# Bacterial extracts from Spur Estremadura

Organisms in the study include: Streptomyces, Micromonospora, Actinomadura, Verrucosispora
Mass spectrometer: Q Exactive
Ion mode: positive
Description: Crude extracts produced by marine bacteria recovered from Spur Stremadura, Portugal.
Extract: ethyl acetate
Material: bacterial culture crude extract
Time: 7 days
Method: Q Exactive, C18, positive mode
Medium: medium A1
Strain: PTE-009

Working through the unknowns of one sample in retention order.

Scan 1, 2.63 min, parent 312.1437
strong (>30%): 312.144 [precursor] 149.023 [C8H5O3+]
medium (5-30%): 252.142 244.055 89.060 [C4H9O2+]
weak (<5%): 270.991 265.913 251.012 209.128 206.081 [C11H12NO3+] 189.143 184.116 183.112 167.089 166.086 [C9H12NO2+] 165.102
Assignment: Tentative composition C15H22NO6+. This scan alone may not settle the call. Estimated probability 0.74.

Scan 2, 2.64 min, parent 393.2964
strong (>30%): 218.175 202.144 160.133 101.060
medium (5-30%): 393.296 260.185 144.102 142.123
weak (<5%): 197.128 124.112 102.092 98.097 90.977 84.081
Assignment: Candidate ion formulas, none certain: C19H41N2O6+, score 0.24. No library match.

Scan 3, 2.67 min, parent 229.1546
strong (>30%): 229.155 [precursor] 141.127 [C9H17O+] 123.117 [C9H15+] 89.035 [C2H5N2O2+]
medium (5-30%): 211.144 [C11H19N2O2+] 194.118 [C11H16NO2+] 193.134 [C11H17N2O+] 169.134 [C9H17N2O+] 168.138 [C10H18NO+] 165.138 [C10H17N2+] 164.942 163.941 151.123 [C9H15N2+] 151.112 [C10H15O+] 150.128 [C10H16N+] 137.108 [C8H13N2+] 133.101 [C10H13+] 109.102 [C8H13+] 97.102 [C7H13+]
weak (<5%): 212.084 211.087 201.123 187.958 187.108 [C8H15N2O3+] 184.089 182.953 181.951 148.112 140.143 [C9H18N+] 134.096 129.953 128.951 126.128 107.086 95.086 81.070 [C6H9+]
Assignment: Likely formula C11H20N2O3 ([M+H]+, ion C11H21N2O3+). Estimated probability 0.87.

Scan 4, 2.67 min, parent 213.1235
strong (>30%): 213.123 [precursor] 185.128 [C9H17N2O2+] 168.102 [C9H14NO2+] 100.040 [C4H6NO2+]
medium (5-30%): 112.040 [C5H6NO2+] 84.960
weak (<5%): 195.113 195.092 153.102 143.997 140.106 126.055 125.986 114.092 114.055 108.091 86.097 86.061 84.045
Assignment: Likely formula C10H16N2O3 ([M+H]+, ion C10H17N2O3+). Estimated probability 0.75.

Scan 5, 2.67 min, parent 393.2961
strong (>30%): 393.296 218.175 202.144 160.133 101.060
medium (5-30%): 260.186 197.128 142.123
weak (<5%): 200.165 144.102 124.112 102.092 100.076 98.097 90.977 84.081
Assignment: Candidate ion formulas, none certain: C19H41N2O6+, score 0.24. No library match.

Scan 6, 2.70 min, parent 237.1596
strong (>30%): 237.159 [precursor] 177.139 [C11H17N2+] 91.055 [C7H7+]
medium (5-30%): 195.149 [C11H19N2O+] 148.100 119.118 [C5H15N2O+] 118.032 102.092 [C5H12NO+] 90.977 86.097 [C5H12N+] 84.081 [C5H10N+]
weak (<5%): 220.133 213.922 183.912 178.122 174.128 173.070 172.977 167.118 162.115 160.112 149.108 85.089
Assignment: Likely formula C13H20N2O2 ([M+H]+, ion C13H21N2O2+). Estimated probability 0.77.

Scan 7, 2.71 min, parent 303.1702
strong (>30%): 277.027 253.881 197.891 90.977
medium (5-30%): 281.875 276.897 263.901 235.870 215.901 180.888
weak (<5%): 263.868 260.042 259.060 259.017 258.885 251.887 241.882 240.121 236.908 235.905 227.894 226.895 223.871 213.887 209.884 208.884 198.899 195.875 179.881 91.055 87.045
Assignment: Tentative composition C17H23N2O3+. This scan alone may not settle the call. Much of the strong signal is not assigned to this ion.

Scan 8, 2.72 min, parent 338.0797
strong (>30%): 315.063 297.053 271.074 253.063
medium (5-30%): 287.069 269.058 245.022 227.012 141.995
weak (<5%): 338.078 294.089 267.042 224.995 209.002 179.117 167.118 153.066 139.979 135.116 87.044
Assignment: Likely iron adduct ion: FeC13H20N3O4+. This scan alone may not settle the call. Estimated probability 0.69.

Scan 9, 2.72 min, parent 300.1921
strong (>30%): 300.192 [precursor] 201.160 [C10H21N2O2+] 84.081 [C5H10N+]
medium (5-30%): 283.175 268.014 255.022 253.881 200.176 [C10H22N3O+] 197.891 182.082 [C9H12NO3+] 154.086 [C8H12NO2+] 133.086 102.092 [C5H12NO+] 101.108 [C5H13N2+] 100.076 [C5H10NO+] 89.060
weak (<5%): 282.180 277.114 276.897 254.037 237.068 235.871 215.901 202.989 202.127 201.124 200.091 189.980 177.112 173.071 168.139 119.118 100.040 98.097 86.097 85.089
Assignment: Tentative composition C14H26N3O4+. Estimated probability 0.65.

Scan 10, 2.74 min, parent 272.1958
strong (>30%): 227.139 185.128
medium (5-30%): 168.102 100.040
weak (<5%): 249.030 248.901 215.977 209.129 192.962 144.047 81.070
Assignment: Neutral losses: C2H7N to 227.139. Candidate ion formulas, none certain: C13H26N3O3+, score 0.54. The first would be C13H25N3O3 as [M+H]+. If C13H26N3O3+: fragment formulas: 227.139 C11H19N2O3+, 185.128 C9H17N2O2+, 168.102 C9H14NO2+, 100.040 C4H6NO2+. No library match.

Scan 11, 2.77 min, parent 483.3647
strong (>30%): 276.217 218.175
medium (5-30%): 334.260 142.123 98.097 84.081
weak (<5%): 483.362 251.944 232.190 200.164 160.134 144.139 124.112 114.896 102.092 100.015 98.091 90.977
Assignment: By mass alone: 98.097 C6H12N+, 84.081 C5H10N+. No formula scored well. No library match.

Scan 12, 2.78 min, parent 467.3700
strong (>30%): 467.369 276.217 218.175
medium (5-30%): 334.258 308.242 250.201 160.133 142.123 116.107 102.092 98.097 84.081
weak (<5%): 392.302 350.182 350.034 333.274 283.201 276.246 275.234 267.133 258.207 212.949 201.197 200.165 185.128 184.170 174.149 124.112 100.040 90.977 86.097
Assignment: By mass alone: 98.097 C6H12N+, 86.097 C5H12N+, 84.081 C5H10N+. Commonly read as 84.081 (lysine or pipecolate immonium), though other structures fit. No formula scored well. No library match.

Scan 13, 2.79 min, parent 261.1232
strong (>30%): 261.123 [precursor] 136.076 [C8H10NO+] 120.081 [C8H10N+]
medium (5-30%): 237.907 233.129 [C13H17N2O2+] 212.951 194.941 166.945 155.082 [C7H11N2O2+] 113.071 [C5H9N2O+] 107.049 [C7H7O+] 98.060 [C5H8NO+] 86.061 [C4H8NO+]
weak (<5%): 247.807 217.956 216.134 215.118 [C13H15N2O+] 197.128 188.107 [C12H14NO+] 187.123 [C12H15N2+] 184.956 170.068 154.074 147.044 [C9H7O2+] 146.092 131.049 [C9H7O+] 121.065 119.049 [C8H7O+] 114.055 [C5H8NO2+] 102.092 [C5H12NO+] 100.076 89.060 84.960 84.081 [C5H10N+]
Assignment: [M+H]+ of C14H16N2O3; a weak lead is cyclo(tyrosyl-prolyl), O=C1NC(Cc2ccc(O)cc2)C(=O)N2CCCC12 or something close to it. Estimated probability 0.64.
Structure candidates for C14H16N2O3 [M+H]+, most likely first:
cyclo(tyrosyl-prolyl), O=C1NC(Cc2ccc(O)cc2)C(=O)N2CCCC12 64%
O=C1NC2CCCN(C2=O)C1Cc1ccc(O)cc1 4%
none of these 32%

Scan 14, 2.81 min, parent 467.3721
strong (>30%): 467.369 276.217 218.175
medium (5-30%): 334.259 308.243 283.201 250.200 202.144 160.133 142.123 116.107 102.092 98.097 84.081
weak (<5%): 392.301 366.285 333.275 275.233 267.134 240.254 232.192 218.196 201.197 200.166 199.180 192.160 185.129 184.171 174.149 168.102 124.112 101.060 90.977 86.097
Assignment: By mass alone: 98.097 C6H12N+, 86.097 C5H12N+, 84.081 C5H10N+. Commonly read as 84.081 (lysine or pipecolate immonium), though other structures fit. No formula scored well. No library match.

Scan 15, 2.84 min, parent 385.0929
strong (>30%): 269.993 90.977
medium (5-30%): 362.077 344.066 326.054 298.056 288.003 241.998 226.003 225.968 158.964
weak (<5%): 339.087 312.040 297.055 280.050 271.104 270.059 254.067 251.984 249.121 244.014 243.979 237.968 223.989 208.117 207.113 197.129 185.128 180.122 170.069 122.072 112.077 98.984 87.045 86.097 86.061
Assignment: Likely iron adduct ion: FeC16H25O7+. Estimated probability 0.58.

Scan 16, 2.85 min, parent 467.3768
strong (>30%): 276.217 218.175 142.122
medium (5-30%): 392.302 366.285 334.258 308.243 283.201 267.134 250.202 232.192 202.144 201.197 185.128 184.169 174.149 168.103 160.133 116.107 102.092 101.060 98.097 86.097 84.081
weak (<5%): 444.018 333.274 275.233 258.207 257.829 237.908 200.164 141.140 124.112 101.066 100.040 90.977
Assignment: By mass alone: 98.097 C6H12N+, 86.097 C5H12N+, 84.081 C5H10N+. Commonly read as 84.081 (lysine or pipecolate immonium), though other structures fit. No formula scored well. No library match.
